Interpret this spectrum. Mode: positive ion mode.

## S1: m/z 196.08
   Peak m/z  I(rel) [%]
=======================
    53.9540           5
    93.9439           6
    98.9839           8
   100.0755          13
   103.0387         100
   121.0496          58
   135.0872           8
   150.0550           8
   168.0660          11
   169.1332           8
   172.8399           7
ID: Low-mass fragments fit 121.0496 C4H9O4+, 103.0387 C4H7O3+. RT = 11.7 min

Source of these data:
Species: Homo sapiens
Instrument: Q Exactive
Run details: material: urine; smoking: NonSmoker; method: pHILIC, Q Exactive, positive mode MS/MS; extract: chloroform/methanol/water (1:3:1); clinical group: resistant hypertension patients
Project: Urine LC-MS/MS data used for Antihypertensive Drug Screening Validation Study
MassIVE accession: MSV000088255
